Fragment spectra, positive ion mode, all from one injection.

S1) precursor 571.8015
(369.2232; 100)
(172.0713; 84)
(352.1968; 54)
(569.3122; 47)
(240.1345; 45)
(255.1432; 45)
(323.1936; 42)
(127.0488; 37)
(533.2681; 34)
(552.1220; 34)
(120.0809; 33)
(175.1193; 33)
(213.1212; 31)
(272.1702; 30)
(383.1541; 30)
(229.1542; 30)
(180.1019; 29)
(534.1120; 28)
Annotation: Low-mass fragments fit 120.0809 C8H10N+. Often a marker: 120.0809 (phenylalanine immonium); isomers are possible. No formula scored well. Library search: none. It comes off at 240 s.

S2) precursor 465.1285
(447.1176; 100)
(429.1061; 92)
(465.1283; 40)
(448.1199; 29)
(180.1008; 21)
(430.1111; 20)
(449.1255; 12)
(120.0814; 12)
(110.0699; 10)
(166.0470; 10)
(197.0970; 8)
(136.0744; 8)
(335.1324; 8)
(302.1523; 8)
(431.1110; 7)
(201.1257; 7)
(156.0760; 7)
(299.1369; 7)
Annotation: Losses from the precursor: H2O to 447.1176, 2 H2O to 429.1061. Low-mass fragments fit 120.0814 C8H10N+. Formula candidates: C22H22N2NaO8+ 0.13. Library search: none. It comes off at 247 s.

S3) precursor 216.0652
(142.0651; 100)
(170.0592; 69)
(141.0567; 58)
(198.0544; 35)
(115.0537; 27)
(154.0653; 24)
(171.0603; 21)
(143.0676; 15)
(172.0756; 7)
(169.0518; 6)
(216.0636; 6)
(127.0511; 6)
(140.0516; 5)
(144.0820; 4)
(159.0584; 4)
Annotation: Tentative composition C12H10NO3+. This spectrum alone may not be enough to confirm it. Confidence 0.58. It comes off at 248 s.
Peak assignments: 115.0537 C9H7+ (C3H3NO3 lost); 142.0651 C10H8N+ (C2H2O3 lost); 154.0653 C11H8N+ (CH2O3 lost); 170.0592 C11H8NO+ (CH2O2 lost); 172.0756 C11H10NO+ (CO2 lost); 198.0544 C12H8NO2+ (H2O lost); 216.0636 C12H10NO3+ precursor

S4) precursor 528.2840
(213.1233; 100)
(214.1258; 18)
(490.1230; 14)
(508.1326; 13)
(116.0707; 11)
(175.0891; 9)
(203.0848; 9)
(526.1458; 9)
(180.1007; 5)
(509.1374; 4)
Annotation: Ion C24H42N5O6S+, likely [M+H]+ of C24H41N5O6S; structure open. Class: Polypeptides. This scan alone may not settle the call. Confidence 0.91. It comes off at 253 s.
Peak assignments: 116.0707 C5H10NO2+; 175.0891 C7H15N2OS+; 180.1007 C10H14NO2+; 213.1233 C10H17N2O3+
Structure candidates for C24H41N5O6S [M+H]+, most likely first: CCC(C)C(NC(=O)C(CCSC)NC(=O)C(C)N)C(=O)N1CCCC1C(=O)N1CCCC1C(=O)O (in silico) (6%); CSCCC(NC(=O)C(C)N)C(=O)NC(CC(C)C)C(=O)N1CCCC1C(=O)N1CCCC1C(=O)O (in silico) (4%); other (90%)

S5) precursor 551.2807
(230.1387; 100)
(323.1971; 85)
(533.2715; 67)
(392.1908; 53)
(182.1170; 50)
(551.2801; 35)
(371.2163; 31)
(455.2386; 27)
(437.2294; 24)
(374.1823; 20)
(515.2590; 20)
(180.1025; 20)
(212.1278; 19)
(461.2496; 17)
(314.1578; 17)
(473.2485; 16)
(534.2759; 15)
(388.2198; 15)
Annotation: Losses from the precursor: H2O to 533.2715, 2 H2O to 515.2590, C6H12O6 to 371.2163. Formula candidates: C24H43N2O12+ 0.63. The first would be C24H42N2O12 as [M+H]+. Assuming C24H43N2O12+: fragment formulas: 533.2715 C24H41N2O11+, 515.2590 C24H39N2O10+, 473.2485 C22H37N2O9+, 461.2496 C21H37N2O9+, 455.2386 C22H35N2O8+, 437.2294 C22H33N2O7+, 392.1908 C17H30NO9+, 374.1823 C17H28NO8+, 371.2163 C18H31N2O6+, 314.1578 C15H24NO6+, 230.1387 C11H20NO4+, 212.1278 C11H18NO3+, 182.1170 C10H16NO2+, 180.1025 C10H14NO2+. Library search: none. It comes off at 258 s.

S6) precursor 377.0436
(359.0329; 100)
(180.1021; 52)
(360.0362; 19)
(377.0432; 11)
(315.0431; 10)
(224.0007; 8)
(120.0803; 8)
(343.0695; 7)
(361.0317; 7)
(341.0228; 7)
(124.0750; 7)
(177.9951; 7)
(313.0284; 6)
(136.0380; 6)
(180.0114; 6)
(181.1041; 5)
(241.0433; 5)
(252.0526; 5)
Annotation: Losses from the precursor: H2O to 359.0329. Low-mass fragments fit 120.0803 C8H10N+. No formula scored well. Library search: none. It comes off at 260 s.

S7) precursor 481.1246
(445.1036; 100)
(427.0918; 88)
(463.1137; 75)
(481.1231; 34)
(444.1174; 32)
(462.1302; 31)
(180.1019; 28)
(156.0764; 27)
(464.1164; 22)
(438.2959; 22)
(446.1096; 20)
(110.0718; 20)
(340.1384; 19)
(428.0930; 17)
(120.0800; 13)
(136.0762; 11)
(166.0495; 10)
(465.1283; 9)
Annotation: Losses from the precursor: H2O to 463.1137, 2 H2O to 445.1036, 3 H2O to 427.0918. Low-mass fragments fit 136.0762 C8H10NO+. Formula candidates: C24H21N2O9+ 0.20. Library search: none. It comes off at 264 s.

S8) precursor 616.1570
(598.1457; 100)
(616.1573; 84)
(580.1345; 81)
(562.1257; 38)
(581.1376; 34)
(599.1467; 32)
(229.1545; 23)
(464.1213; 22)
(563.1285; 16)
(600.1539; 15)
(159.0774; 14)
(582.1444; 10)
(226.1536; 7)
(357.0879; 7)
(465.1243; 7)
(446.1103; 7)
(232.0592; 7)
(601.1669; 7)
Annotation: Losses from the precursor: H2O to 598.1457, 2 H2O to 580.1345, 3 H2O to 562.1257. Formula candidates: C29H25F3N3O9+ 0.88; C31H26N3O11+ 0.09. The first would be C29H24F3N3O9 as [M+H]+. Assuming C29H25F3N3O9+: peaks explained: 598.1457 C29H23F3N3O8+, 580.1345 C29H21F3N3O7+, 562.1257 C27H23F3NO9+. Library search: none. It comes off at 265 s.

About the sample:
The study covers: Homo sapiens, Rattus norvegicus
Mass spectrometer: maXis
Preparation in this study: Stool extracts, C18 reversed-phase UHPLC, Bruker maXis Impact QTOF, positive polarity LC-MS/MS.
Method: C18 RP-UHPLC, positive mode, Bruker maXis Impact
Material: stool
Data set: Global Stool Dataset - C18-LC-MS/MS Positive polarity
Tags: Stool
